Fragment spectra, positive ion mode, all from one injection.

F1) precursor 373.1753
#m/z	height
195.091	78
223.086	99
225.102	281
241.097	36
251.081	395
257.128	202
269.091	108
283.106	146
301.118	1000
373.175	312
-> The ion is C20H25N2O5+. Retention time: 5.8 min.

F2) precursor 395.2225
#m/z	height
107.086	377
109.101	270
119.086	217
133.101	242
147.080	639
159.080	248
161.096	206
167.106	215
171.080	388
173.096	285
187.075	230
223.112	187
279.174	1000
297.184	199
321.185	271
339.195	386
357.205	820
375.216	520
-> Fragments with one fitting formula: 133.101 C10H13+, 119.086 C9H11+, 109.101 C8H13+, 107.086 C8H11+. No confident formula. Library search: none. Retention time: 6.0 min.

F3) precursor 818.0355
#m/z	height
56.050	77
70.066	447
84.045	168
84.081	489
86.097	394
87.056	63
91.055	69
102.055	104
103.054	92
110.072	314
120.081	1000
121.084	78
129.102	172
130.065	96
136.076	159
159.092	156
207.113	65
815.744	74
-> Fragments with one fitting formula: 159.092 C10H11N2+, 129.102 C6H13N2O+, 120.081 C8H10N+, 110.072 C5H8N3+, 86.097 C5H12N+, 84.081 C5H10N+, 84.045 C4H6NO+, 70.066 C4H8N+. Possible markers: 159.092 (tryptophan immonium), 120.081 (phenylalanine immonium), 110.072 (histidine immonium). No confident formula. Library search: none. Retention time: 6.2 min.

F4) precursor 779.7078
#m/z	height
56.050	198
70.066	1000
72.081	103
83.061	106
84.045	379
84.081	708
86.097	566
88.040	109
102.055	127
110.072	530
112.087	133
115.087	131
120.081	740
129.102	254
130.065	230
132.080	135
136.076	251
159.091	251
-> Fragments with one fitting formula: 136.076 C8H10NO+, 130.065 C9H8N+, 120.081 C8H10N+, 110.072 C5H8N3+, 86.097 C5H12N+, 84.081 C5H10N+, 84.045 C4H6NO+, 70.066 C4H8N+. Possible markers: 136.076 (tyrosine immonium), 130.065 (indole methylene), 120.081 (phenylalanine immonium). No confident formula. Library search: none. Retention time: 6.2 min.

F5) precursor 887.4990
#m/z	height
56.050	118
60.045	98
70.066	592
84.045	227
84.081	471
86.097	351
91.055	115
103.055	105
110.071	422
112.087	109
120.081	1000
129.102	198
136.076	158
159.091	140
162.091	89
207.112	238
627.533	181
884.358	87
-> Fragments with one fitting formula: 129.102 C6H13N2O+, 120.081 C8H10N+, 110.071 C5H8N3+, 86.097 C5H12N+, 84.081 C5H10N+, 84.045 C4H6NO+, 70.066 C4H8N+, 56.050 C3H6N+. Possible markers: 120.081 (phenylalanine immonium), 110.071 (histidine immonium), 86.097 (leucine or isoleucine immonium). No confident formula. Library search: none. Retention time: 6.4 min.

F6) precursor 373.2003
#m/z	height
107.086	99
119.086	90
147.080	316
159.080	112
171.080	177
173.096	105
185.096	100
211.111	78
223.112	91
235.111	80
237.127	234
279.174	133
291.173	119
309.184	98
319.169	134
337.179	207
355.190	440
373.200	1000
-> Losses from the precursor: 3 H2O to 319.169. Assigned ions: 171.080 C12H11O+, 159.080 C11H11O+, 147.080 C10H11O+. The ion is C22H29O5+. Retention time: 6.5 min.

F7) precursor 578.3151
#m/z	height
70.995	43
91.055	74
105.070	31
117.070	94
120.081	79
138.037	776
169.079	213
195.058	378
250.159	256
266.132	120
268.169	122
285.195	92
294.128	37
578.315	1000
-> Fragments with one fitting formula: 120.081 C8H10N+, 117.070 C9H9+, 91.055 C7H7+. No confident formula. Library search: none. Retention time: 6.5 min.

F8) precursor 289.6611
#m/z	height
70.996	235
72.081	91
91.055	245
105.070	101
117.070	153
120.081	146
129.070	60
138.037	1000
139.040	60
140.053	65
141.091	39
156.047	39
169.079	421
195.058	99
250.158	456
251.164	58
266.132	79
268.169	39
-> Fragments with one fitting formula: 72.081 C4H10N+. No confident formula. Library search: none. Retention time: 6.5 min.

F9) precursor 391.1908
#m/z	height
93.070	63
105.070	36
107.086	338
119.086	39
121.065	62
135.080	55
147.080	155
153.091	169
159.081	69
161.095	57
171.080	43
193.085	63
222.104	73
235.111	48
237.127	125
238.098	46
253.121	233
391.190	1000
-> Fragments with one fitting formula: 119.086 C9H11+, 107.086 C8H11+, 105.070 C8H9+, 93.070 C7H9+. No confident formula. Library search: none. Retention time: 6.6 min.

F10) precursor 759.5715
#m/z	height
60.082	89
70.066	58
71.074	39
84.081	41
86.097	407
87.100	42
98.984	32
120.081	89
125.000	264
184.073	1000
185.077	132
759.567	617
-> [M+H]+ of PC 34:2, C42H80NO8P. The selected precursor is its M+1 isotope peak. Retention time: 6.7 min.

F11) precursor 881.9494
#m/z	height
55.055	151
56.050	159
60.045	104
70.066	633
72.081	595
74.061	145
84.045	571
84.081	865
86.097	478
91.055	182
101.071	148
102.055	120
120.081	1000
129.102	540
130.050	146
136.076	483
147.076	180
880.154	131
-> Fragments with one fitting formula: 129.102 C6H13N2O+, 120.081 C8H10N+, 91.055 C7H7+, 86.097 C5H12N+, 84.081 C5H10N+, 84.045 C4H6NO+, 72.081 C4H10N+, 70.066 C4H8N+. Possible markers: 120.081 (phenylalanine immonium), 91.055 (benzyl or tropylium), 86.097 (leucine or isoleucine immonium). No confident formula. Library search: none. Retention time: 7.0 min.

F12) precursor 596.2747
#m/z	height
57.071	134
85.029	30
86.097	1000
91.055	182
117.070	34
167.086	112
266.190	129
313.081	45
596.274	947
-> Fragment formulas: 91.055 C7H7+, 86.097 C5H12N+, 57.071 C4H9+. Best ion formula, uncertain: C35H38N3O6+. Retention time: 7.4 min.
Candidates for C35H37N3O6 [M+H]+, with the chance of each: COc1ccc(-c2c(-c3ccccc3)c(C(=O)C(=O)NCCCN(C)C)n3ccc4cc(OC)c(OC)cc4c23)cc1OC (29%); COC(=O)c1c(C)nc(C)c(C(=O)OC(C)(C)CNCCC(c2ccccc2)c2ccccc2)c1-c1cccc([N+](=O)[O-])c1 (in silico) (5%); not listed (66%)

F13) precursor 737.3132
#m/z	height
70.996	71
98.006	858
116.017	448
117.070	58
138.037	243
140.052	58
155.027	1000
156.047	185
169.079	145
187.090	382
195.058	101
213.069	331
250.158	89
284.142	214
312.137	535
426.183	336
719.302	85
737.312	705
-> Fragments with one fitting formula: 117.070 C9H9+. No confident formula. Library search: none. Retention time: 7.5 min.

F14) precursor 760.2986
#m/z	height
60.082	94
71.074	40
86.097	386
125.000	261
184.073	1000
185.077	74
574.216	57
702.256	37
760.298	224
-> Fragments with one fitting formula: 86.097 C5H12N+, 60.082 C3H10N+. No confident formula. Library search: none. Retention time: 7.5 min.

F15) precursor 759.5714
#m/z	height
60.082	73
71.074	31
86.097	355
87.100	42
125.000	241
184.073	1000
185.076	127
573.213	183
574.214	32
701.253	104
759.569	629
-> [M+H]+ of PC 34:2, C42H80NO8P. The selected precursor is its M+1 isotope peak. Retention time: 7.5 min.

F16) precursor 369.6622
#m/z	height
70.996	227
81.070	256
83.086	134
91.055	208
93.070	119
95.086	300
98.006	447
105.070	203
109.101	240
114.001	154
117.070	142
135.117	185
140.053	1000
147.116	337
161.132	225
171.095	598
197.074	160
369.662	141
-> Fragments with one fitting formula: 135.117 C10H15+, 117.070 C9H9+, 109.101 C8H13+, 105.070 C8H9+, 95.086 C7H11+, 91.055 C7H7+, 83.086 C6H11+, 81.070 C6H9+. Possible markers: 91.055 (benzyl or tropylium). No confident formula. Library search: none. Retention time: 7.6 min.

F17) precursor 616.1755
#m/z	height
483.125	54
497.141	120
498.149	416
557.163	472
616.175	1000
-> Tentative formulas, best first: C40H26NO6+, score 0.10. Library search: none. Retention time: 7.6 min.

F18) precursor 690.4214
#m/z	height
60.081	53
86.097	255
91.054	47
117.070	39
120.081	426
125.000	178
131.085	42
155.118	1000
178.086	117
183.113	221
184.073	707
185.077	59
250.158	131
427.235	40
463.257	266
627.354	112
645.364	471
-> Fragments with one fitting formula: 120.081 C8H10N+, 86.097 C5H12N+, 60.081 C3H10N+. Possible markers: 120.081 (phenylalanine immonium). No confident formula. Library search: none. Retention time: 7.9 min.

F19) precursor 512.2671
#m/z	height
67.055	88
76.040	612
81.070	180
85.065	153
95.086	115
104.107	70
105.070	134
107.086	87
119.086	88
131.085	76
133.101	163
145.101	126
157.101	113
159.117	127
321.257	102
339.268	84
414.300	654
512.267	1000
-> Fragment formulas: 133.101 C10H13+, 85.065 C5H9O+, 81.070 C6H9+, 76.040 C2H6NO2+. Best ion formula, uncertain: C26H42NO7S+. Retention time: 8.3 min.

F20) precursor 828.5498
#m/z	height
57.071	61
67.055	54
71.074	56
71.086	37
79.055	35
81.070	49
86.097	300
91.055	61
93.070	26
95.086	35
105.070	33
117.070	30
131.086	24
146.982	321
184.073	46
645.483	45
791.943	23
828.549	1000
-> Main product ions: 146.982 C2H5NaO4P+, 91.055 C7H7+, 86.097 C5H12N+, 81.070 C6H9+, 67.055 C5H7+, 57.071 C4H9+. Likely the lipid PC 38:6 (C46H80NO8P, [M+Na]+). Retention time: 8.4 min.

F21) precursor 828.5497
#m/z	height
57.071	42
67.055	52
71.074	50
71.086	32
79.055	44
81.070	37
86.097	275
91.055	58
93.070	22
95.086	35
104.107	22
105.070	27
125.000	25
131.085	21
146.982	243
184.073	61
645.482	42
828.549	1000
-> Main product ions: 146.982 C2H5NaO4P+, 91.055 C7H7+, 86.097 C5H12N+, 67.055 C5H7+. C46H80NNaO8P+; most likely C46H80NO8P as [M+Na]+. No structure assigned. Retention time: 9.7 min.

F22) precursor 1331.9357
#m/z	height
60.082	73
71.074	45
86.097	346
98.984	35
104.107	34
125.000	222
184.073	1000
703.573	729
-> Fragments with one fitting formula: 86.097 C5H12N+, 60.082 C3H10N+. No confident formula. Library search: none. Retention time: 9.8 min.

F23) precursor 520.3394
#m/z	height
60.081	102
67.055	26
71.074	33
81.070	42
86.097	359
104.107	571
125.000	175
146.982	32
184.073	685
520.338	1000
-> Fragments with one fitting formula: 104.107 C5H14NO+, 86.097 C5H12N+, 81.070 C6H9+, 60.081 C3H10N+. Possible markers: 104.107 (choline). No confident formula. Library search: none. Retention time: 10.5 min.

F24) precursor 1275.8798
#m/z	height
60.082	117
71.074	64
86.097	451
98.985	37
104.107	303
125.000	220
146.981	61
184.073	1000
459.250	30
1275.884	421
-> Fragments with one fitting formula: 104.107 C5H14NO+, 86.097 C5H12N+, 60.082 C3H10N+. Possible markers: 104.107 (choline). No confident formula. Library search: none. Retention time: 10.9 min.

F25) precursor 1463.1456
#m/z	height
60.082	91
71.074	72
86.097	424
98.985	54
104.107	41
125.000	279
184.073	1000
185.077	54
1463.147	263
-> Fragments with one fitting formula: 86.097 C5H12N+, 60.082 C3H10N+. No confident formula. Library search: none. Retention time: 12.1 min.

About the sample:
Species: Homo sapiens
Study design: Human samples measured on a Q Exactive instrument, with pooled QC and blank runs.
Run details: method: Q Exactive
Dataset: data grenoble-08-06-2020-blabla
Tags: chu
